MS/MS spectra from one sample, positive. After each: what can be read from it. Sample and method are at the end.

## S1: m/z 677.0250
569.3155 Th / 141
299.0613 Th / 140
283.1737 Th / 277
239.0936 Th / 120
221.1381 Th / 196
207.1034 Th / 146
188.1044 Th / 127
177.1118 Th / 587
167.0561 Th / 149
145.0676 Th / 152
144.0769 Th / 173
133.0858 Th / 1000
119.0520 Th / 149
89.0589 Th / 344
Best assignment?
Low-mass fragments fit 89.0589 C4H9O2+. No confident formula. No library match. Observed at 8.4 min.

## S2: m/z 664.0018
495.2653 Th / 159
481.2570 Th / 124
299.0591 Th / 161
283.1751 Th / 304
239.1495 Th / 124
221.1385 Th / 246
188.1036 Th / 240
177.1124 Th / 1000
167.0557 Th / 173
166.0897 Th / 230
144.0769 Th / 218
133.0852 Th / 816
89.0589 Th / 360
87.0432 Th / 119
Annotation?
Low-mass fragments fit 89.0589 C4H9O2+, 87.0432 C4H7O2+. No confident formula. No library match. Observed at 8.4 min.

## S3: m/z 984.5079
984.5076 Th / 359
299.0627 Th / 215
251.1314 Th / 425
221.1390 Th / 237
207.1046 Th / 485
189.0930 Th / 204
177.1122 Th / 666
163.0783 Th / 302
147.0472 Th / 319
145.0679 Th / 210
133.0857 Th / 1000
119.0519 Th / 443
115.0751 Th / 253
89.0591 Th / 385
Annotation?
Low-mass fragments fit 89.0591 C4H9O2+. No confident formula. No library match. Observed at 8.4 min.

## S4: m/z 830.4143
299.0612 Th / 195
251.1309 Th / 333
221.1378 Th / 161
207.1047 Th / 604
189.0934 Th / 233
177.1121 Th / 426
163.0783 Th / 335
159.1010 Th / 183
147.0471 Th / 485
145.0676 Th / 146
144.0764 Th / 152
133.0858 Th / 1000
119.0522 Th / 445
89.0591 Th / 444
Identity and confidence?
Low-mass fragments fit 144.0764 C5H10N3O2+, 89.0591 C4H9O2+. No confident formula. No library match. Observed at 8.5 min.

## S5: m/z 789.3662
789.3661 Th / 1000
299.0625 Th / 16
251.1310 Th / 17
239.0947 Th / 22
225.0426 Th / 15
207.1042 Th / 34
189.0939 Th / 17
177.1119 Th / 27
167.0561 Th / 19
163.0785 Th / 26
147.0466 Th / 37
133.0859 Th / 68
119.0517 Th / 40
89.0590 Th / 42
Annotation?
Low-mass fragments fit 89.0590 C4H9O2+. No confident formula. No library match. Observed at 8.6 min.

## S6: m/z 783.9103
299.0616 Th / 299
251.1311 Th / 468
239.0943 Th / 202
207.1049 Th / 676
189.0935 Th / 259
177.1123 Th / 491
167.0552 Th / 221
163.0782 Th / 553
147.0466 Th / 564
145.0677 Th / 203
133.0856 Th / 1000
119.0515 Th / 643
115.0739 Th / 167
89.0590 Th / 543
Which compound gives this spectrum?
Low-mass fragments fit 89.0590 C4H9O2+. No confident formula. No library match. Observed at 8.6 min.

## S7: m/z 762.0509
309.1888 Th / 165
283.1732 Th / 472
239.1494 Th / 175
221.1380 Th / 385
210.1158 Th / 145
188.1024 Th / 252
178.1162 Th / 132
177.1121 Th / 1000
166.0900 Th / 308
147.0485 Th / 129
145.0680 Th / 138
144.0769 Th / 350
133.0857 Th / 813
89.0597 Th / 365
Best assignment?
Low-mass fragments fit 89.0597 C4H9O2+. No confident formula. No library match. Observed at 8.8 min.

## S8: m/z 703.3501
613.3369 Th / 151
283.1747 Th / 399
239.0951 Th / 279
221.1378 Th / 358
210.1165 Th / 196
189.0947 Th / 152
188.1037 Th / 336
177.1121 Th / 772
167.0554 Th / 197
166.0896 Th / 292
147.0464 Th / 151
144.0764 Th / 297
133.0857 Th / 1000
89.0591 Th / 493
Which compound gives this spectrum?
Low-mass fragments fit 144.0764 C5H10N3O2+, 89.0591 C4H9O2+. No confident formula. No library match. Observed at 8.8 min.

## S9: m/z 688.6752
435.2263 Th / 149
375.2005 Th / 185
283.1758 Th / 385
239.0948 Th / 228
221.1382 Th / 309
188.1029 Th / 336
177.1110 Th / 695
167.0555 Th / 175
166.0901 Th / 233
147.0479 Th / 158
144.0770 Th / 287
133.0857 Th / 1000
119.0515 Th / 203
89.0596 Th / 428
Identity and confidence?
Low-mass fragments fit 89.0596 C4H9O2+. No confident formula. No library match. Observed at 8.9 min.

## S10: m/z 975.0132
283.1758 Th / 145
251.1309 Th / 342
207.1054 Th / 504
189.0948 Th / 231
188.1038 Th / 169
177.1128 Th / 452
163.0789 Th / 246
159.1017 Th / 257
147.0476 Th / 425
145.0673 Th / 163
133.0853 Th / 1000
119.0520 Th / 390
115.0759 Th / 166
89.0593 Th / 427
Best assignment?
Low-mass fragments fit 115.0759 C6H11O2+, 89.0593 C4H9O2+. No confident formula. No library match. Observed at 8.9 min.

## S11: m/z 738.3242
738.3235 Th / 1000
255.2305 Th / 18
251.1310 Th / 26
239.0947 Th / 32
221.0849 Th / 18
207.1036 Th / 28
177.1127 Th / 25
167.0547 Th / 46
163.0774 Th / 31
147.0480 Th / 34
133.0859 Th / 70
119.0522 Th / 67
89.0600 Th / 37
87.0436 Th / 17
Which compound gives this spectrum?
Low-mass fragments fit 89.0600 C4H9O2+, 87.0436 C4H7O2+. No confident formula. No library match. Observed at 9.1 min.

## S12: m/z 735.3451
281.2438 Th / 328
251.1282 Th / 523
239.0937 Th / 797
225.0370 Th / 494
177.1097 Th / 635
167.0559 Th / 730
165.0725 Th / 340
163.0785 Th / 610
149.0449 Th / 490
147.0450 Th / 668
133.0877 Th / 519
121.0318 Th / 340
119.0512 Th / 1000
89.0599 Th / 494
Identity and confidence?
Low-mass fragments fit 89.0599 C4H9O2+. No confident formula. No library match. Observed at 9.1 min.

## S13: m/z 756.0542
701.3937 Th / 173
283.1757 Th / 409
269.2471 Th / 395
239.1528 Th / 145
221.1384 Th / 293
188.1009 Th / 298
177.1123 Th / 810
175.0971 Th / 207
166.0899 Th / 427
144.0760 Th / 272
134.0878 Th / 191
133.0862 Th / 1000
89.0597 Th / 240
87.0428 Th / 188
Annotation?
Low-mass fragments fit 144.0760 C5H10N3O2+, 89.0597 C4H9O2+. No confident formula. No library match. Observed at 9.3 min.

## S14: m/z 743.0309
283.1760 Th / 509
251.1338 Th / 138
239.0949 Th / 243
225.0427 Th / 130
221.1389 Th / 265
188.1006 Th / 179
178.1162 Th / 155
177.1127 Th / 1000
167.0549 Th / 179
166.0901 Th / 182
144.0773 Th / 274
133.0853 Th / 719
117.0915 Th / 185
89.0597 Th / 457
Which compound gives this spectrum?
Low-mass fragments fit 117.0915 C6H13O2+, 89.0597 C4H9O2+. No confident formula. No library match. Observed at 9.3 min.

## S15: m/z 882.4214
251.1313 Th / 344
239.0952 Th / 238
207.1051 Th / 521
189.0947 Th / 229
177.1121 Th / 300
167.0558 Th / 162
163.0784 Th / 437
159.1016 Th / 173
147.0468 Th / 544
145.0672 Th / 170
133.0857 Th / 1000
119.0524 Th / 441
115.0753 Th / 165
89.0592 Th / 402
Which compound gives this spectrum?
Low-mass fragments fit 89.0592 C4H9O2+. No confident formula. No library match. Observed at 9.4 min.

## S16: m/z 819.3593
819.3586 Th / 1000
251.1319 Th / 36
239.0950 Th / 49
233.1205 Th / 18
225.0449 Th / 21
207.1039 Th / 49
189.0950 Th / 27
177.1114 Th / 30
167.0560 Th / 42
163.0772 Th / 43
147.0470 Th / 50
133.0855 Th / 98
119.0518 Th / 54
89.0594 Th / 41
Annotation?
Low-mass fragments fit 89.0594 C4H9O2+. No confident formula. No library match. Observed at 9.5 min.

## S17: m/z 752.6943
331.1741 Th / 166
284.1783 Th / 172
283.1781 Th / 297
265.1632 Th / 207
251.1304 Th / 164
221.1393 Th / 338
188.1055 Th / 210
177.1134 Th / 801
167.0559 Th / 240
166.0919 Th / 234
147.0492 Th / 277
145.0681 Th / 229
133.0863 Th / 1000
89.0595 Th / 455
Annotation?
Low-mass fragments fit 89.0595 C4H9O2+. No confident formula. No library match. Observed at 9.8 min.

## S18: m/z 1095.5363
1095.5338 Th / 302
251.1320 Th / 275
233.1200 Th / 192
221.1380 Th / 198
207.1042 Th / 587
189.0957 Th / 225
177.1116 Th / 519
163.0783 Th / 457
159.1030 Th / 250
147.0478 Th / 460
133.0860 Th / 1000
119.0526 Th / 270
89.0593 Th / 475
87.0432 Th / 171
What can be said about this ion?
Low-mass fragments fit 89.0593 C4H9O2+, 87.0432 C4H7O2+. No confident formula. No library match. Observed at 9.8 min.

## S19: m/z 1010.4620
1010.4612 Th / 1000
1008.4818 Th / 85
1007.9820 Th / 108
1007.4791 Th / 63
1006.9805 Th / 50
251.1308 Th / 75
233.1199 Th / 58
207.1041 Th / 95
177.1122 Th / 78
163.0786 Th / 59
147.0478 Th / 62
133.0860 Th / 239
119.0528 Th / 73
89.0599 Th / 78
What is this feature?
Low-mass fragments fit 89.0599 C4H9O2+. No confident formula. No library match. Observed at 9.8 min.

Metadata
Species: Homo sapiens
Acquired on: maXis
Study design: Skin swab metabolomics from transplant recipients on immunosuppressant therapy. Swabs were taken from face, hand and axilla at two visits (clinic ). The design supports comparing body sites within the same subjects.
Run details: time: clinic visit; treatment: immunosuppressant therapy after organ transplant; material: hand skin swab; method: reverse phase C18, ESI positive, maXis Impact HD; clinical group: transplant recipients, chronic illness; side: Right; extract: methanol 100%
Data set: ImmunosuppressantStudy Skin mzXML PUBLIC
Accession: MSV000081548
